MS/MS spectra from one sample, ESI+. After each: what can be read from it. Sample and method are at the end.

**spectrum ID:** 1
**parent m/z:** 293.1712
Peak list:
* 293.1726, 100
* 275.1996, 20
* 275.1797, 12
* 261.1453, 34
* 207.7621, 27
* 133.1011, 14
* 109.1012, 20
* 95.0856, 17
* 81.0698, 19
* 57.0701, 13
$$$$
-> Tentative composition C15H26NaO4+. This scan alone may not settle the call. Retention time: 1175 s.
Fragment ions: 57.0701 C4H9+; 81.0698 C6H9+; 95.0856 C7H11+ (loss of C8H15NaO4); 109.1012 C8H13+ (loss of C7H13NaO4); 133.1011 C10H13+ (loss of C5H13NaO4); 261.1453 C14H22NaO3+ (loss of CH4O); 293.1726 C15H26NaO4+ precursor

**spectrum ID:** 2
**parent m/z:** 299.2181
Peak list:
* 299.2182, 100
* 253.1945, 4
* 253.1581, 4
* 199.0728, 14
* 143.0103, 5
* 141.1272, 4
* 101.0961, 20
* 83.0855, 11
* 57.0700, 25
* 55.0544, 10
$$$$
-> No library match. No formula scored well. By mass alone: 83.0855 C6H11+, 57.0700 C4H9+, 55.0544 C4H7+. Retention time: 1163 s.

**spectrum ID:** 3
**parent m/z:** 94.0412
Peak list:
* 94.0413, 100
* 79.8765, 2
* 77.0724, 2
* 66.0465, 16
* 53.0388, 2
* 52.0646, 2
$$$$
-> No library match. No formula scored well. Losses from the precursor: CO to 66.0465. By mass alone: 53.0388 C4H5+. Retention time: 1171 s.

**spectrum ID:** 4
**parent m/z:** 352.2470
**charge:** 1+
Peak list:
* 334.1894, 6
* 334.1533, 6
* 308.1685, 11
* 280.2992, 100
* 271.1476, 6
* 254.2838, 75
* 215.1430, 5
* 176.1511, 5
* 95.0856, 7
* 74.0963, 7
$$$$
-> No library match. No formula scored well. By mass alone: 95.0856 C7H11+, 74.0963 C4H12N+. Retention time: 1148 s.

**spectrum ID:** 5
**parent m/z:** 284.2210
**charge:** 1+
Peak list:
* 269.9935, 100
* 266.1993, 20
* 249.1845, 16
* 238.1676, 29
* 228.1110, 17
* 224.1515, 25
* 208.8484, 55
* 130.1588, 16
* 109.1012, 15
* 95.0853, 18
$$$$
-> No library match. No formula scored well. Losses from the precursor: H2O + NH3 to 249.1845. By mass alone: 130.1588 C8H20N+, 109.1012 C8H13+, 95.0853 C7H11+. Retention time: 1142 s.

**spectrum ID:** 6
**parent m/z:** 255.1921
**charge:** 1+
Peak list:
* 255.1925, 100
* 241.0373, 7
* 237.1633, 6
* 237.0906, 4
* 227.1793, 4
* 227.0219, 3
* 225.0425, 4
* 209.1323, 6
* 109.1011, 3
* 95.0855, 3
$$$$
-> Composition C13H28NaO3+; not identified further. This ion alone may not settle the call. Retention time: 1162 s.

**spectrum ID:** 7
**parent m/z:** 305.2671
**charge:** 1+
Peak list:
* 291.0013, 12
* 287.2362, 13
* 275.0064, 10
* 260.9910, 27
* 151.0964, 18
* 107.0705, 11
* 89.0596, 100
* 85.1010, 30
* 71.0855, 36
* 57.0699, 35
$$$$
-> Tentatively 2-[2-(2-undecoxyethoxy)ethoxy]ethanol, CCCCCCCCCCCOCCOCCOCCO or a related isomer (C17H36O4, [M+H]+). Retention time: 1212 s.
Ranked candidates for C17H36O4 [M+H]+: 2-[2-(2-undecoxyethoxy)ethoxy]ethanol, CCCCCCCCCCCOCCOCCOCCO: 0.64; 2-[2-[2-(2-methyldecoxy)ethoxy]ethoxy]ethanol, CCCCCCCCC(C)COCCOCCOCCO: 0.04; not listed: 0.32
Fragment ions: 57.0699 C4H9+; 71.0855 C5H11+; 85.1010 C6H13+; 107.0705 C4H11O3+ (loss of C13H26O); 151.0964 C6H15O4+ (loss of C11H22)

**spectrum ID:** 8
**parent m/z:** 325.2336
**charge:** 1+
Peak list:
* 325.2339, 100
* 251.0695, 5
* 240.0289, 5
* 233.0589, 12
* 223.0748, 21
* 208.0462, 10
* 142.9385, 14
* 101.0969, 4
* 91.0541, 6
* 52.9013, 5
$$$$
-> Tentative composition C17H34NaO4+. This ion alone may not settle the call. Retention time: 1244 s.

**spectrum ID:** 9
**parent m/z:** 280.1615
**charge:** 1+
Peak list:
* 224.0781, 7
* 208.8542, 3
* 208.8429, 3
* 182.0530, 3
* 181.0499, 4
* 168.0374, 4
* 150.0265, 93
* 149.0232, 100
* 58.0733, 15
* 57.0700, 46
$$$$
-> Tentatively 2-O-butan-2-yl 1-O-butyl benzene-1,2-dicarboxylate, CCCCOC(=O)c1ccccc1C(=O)OC(C)CC or a related isomer (C16H22O4, [M+H]+). The selected precursor is its M+1 isotope peak. Retention time: 1148 s.

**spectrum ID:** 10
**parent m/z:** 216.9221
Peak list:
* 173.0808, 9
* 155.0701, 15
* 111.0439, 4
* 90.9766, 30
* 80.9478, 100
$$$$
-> Probably not a sample metabolite as such: salt cluster ion, C2H2O4ClNa4+. Retention time: 1283 s.

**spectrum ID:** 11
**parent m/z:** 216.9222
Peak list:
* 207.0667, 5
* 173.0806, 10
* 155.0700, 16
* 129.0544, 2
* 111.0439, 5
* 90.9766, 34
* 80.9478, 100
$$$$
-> Probably not a sample metabolite as such: salt cluster ion, C2H2O4ClNa4+. Retention time: 1251 s.

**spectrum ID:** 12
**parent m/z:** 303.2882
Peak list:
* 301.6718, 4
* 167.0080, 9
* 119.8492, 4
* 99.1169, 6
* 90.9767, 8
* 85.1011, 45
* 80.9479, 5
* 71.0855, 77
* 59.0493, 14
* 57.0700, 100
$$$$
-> Tentatively 1-(1-dodecoxypropan-2-yloxy)propan-2-ol, CCCCCCCCCCCCOCC(C)OCC(C)O or a related isomer (C18H38O3, [M+H]+). Likely class: Organooxygen compounds. Retention time: 1291 s.
Ranked candidates for C18H38O3 [M+H]+: 1-(1-dodecoxypropan-2-yloxy)propan-2-ol, CCCCCCCCCCCCOCC(C)OCC(C)O: 0.52; 2-(2-dodecoxypropoxy)propan-1-ol, CCCCCCCCCCCCOC(C)COC(C)CO: 0.08; 2-(2-tetradecoxyethoxy)ethanol, CCCCCCCCCCCCCCOCCOCCO: 0.03; not listed: 0.37
Fragment ions: 57.0700 C4H9+; 59.0493 C3H7O+; 71.0855 C5H11+; 85.1011 C6H13+; 99.1169 C7H15+

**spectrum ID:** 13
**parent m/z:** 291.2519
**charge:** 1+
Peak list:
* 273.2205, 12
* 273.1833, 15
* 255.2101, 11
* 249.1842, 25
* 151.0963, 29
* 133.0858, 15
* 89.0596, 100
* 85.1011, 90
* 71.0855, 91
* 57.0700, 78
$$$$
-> Tentatively 2-[2-(2-decoxyethoxy)ethoxy]ethanol, CCCCCCCCCCOCCOCCOCCO or a related isomer (C16H34O4, [M+H]+). Retention time: 1168 s.
Ranked candidates for C16H34O4 [M+H]+: 2-[2-(2-decoxyethoxy)ethoxy]ethanol, CCCCCCCCCCOCCOCCOCCO: 0.67; not listed: 0.33
Fragment ions: 57.0700 C4H9+; 71.0855 C5H11+; 85.1011 C6H13+; 151.0963 C6H15O4+ (loss of C10H20)

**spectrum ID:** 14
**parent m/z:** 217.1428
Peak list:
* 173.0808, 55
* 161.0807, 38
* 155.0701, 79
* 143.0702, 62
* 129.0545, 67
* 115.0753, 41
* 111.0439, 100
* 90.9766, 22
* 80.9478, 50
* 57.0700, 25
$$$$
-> Likely formula C11H20O4 ([M+H]+, ion C11H21O4+). Retention time: 1151 s.
Ranked candidates for C11H20O4 [M+H]+: 6-O-butyl 1-O-methyl hexanedioate, CCCCOC(=O)CCCCC(=O)OC: 0.21; not listed: 0.79
Fragment ions: 57.0700 C4H9+ (loss of C7H12O4); 111.0439 C6H7O2+ (loss of C5H14O2); 115.0753 C6H11O2+ (loss of C5H10O2); 129.0545 C6H9O3+ (loss of C5H12O); 143.0702 C7H11O3+ (loss of C4H10O); 155.0701 C8H11O3+ (loss of C3H10O); 161.0807 C7H13O4+ (loss of C4H8); 173.0808 C8H13O4+ (loss of C3H8)

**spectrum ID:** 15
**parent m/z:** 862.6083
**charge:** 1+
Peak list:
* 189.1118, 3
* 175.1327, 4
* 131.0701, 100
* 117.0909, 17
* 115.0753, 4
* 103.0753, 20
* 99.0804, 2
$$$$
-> Tentative composition C42H88NO16+. Retention time: 1166 s.
Ranked candidates for C42H84O16 [M+NH4]+: CC(O)COC(C)COC(C)COC(C)COC(C)COC(C)COC(C)COC(C)COC(C)COC(C)COC(C)COC(C)COC(C)COC(C)C(=O)O (in silico): 0.08; CC(O)COC(C)COC(C)COC(C)COC(C)COC(C)COC(C)COC(C)COC(C)COC(C)COC(C)COC(C)COC(C)COCCC(=O)O: 0.05; not listed: 0.87
Fragment ions: 103.0753 C5H11O2+; 117.0909 C6H13O2+; 131.0701 C6H11O3+

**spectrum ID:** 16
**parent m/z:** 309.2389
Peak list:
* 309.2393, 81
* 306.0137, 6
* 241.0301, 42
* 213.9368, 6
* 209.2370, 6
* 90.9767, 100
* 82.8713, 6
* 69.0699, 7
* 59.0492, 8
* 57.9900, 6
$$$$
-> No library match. No formula scored well. By mass alone: 69.0699 C5H9+, 59.0492 C3H7O+. Retention time: 1257 s.

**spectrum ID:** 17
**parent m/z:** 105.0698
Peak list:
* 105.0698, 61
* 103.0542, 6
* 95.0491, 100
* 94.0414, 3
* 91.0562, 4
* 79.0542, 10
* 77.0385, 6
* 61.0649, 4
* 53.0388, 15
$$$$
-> Composition C8H9+; not identified further. Retention time: 1140 s.

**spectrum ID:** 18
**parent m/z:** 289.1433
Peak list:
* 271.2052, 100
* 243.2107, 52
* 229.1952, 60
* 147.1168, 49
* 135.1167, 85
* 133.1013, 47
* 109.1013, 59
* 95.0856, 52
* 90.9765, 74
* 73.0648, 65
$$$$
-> Tentative composition C17H21O4+. Retention time: 1185 s.
Fragment ions: 73.0648 C4H9O+; 95.0856 C7H11+ (loss of C10H10O4); 109.1013 C8H13+ (loss of C9H8O4); 133.1013 C10H13+ (loss of C7H8O4); 135.1167 C10H15+ (loss of C7H6O4); 147.1168 C11H15+ (loss of C6H6O4)

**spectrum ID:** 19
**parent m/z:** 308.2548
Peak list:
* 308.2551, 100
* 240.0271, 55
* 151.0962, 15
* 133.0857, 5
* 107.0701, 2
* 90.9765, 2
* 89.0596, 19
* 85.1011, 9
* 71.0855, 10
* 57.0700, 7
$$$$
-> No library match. No formula scored well. By mass alone: 89.0596 C4H9O2+, 85.1011 C6H13+, 71.0855 C5H11+, 57.0700 C4H9+. Possible markers: 89.0596 (polyethylene glycol unit). Retention time: 1174 s.

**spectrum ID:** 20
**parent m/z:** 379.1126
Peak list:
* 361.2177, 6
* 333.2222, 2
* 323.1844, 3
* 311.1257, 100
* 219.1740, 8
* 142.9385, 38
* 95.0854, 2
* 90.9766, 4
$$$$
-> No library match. Ranked ion formulas (unconfirmed): C17H24KO7+ 0.13. Retention time: 1163 s.

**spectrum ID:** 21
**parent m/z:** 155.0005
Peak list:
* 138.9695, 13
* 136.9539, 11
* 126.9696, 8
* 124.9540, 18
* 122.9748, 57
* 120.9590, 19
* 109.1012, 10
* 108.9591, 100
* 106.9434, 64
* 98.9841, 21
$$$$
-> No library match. No formula scored well. Losses from the precursor: CH4O to 122.9748, C2H6O to 108.9591. Retention time: 1152 s.

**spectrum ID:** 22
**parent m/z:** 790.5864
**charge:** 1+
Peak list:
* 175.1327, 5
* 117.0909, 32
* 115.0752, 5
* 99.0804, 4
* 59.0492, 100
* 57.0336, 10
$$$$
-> [M+NH4]+ of C39H80O14, probably CC(O)COC(C)COC(C)COC(C)COC(C)COC(C)COC(C)COC(C)COC(C)COC(C)COC(C)COC(C)COC(C)CO. Retention time: 1156 s.
Ranked candidates for C39H80O14 [M+NH4]+: CC(O)COC(C)COC(C)COC(C)COC(C)COC(C)COC(C)COC(C)COC(C)COC(C)COC(C)COC(C)COC(C)CO: 0.77; not listed: 0.23
Fragment ions: 57.0336 C3H5O+; 59.0492 C3H7O+; 115.0752 C6H11O2+; 117.0909 C6H13O2+; 175.1327 C9H19O3+

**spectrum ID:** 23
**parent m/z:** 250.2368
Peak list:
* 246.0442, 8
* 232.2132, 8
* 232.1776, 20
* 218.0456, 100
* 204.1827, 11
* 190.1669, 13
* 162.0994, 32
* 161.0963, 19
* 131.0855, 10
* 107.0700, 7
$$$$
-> Tentative composition C13H32NO3+. This ion alone may not settle the call. Much of the strong signal is not assigned to this ion. Retention time: 1163 s.

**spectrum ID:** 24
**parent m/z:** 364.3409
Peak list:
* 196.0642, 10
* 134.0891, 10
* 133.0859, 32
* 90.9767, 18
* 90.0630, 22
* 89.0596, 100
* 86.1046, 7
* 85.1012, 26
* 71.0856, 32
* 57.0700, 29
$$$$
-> Tentatively 2-[2-(2-tetradecoxyethoxy)ethoxy]ethanol, CCCCCCCCCCCCCCOCCOCCOCCO or a related isomer (C20H42O4, [M+NH4]+). Retention time: 1250 s.
Ranked candidates for C20H42O4 [M+NH4]+: 2-[2-(2-tetradecoxyethoxy)ethoxy]ethanol, CCCCCCCCCCCCCCOCCOCCOCCO: 0.53; not listed: 0.47
Fragment ions: 57.0700 C4H9+; 71.0856 C5H11+; 85.1012 C6H13+

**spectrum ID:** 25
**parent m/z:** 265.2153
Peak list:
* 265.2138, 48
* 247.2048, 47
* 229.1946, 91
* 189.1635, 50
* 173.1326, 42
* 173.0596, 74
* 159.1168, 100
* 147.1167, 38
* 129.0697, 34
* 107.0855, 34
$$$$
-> Composition C17H29O2+; not identified further. Retention time: 1140 s.
Fragment ions: 107.0855 C8H11+ (loss of C9H18O2); 129.0697 C10H9+ (loss of C7H20O2); 147.1167 C11H15+ (loss of C6H14O2); 189.1635 C14H21+ (loss of C3H8O2); 229.1946 C17H25+ (loss of 2 H2O); 247.2048 C17H27O+ (loss of H2O); 265.2138 C17H29O2+ precursor

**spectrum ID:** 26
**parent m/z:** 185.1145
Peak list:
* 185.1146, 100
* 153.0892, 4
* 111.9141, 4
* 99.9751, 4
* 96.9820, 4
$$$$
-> Tentative composition C8H18NaO3+. Retention time: 1264 s.

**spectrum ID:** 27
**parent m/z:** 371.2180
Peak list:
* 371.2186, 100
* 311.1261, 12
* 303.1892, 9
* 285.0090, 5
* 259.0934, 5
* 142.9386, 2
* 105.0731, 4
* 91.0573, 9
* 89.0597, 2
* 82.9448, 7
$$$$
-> Tentative composition C21H32NaO4+. This scan alone may not settle the call. Retention time: 1237 s.

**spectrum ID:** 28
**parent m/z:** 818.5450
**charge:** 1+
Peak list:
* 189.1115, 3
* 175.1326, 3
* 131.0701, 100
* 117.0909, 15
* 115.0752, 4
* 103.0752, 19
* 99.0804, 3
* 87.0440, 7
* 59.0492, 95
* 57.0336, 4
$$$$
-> Tentative composition C39H80NO16+. Retention time: 1150 s.
Fragment ions: 59.0492 C3H7O+; 87.0440 C4H7O2+; 103.0752 C5H11O2+; 117.0909 C6H13O2+; 131.0701 C6H11O3+

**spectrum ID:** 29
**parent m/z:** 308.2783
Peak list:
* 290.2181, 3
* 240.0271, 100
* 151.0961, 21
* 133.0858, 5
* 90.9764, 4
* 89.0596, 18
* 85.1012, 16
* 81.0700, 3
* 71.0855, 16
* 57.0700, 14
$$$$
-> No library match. No formula scored well. By mass alone: 89.0596 C4H9O2+, 85.1012 C6H13+, 71.0855 C5H11+, 57.0700 C4H9+. Possible markers: 89.0596 (polyethylene glycol unit). Retention time: 1166 s.

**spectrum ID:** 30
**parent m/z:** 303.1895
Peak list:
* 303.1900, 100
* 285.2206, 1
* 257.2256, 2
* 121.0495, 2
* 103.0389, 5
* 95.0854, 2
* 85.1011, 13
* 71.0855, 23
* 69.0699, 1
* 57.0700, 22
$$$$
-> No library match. Ranked ion formulas (unconfirmed): C14H27N2O5+ 0.10. By mass alone: 103.0389 C4H7O3+, 95.0854 C7H11+, 85.1011 C6H13+, 71.0855 C5H11+, 57.0700 C4H9+. Retention time: 1228 s.

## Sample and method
MS platform: Q Exactive HF
Study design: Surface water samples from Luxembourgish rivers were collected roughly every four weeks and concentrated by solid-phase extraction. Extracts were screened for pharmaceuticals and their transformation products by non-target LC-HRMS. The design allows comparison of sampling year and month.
Setting: river, Luxembourg monitoring
Material: river surface water
Method: LC-HRMS Q Exactive HF, positive mode
Extract: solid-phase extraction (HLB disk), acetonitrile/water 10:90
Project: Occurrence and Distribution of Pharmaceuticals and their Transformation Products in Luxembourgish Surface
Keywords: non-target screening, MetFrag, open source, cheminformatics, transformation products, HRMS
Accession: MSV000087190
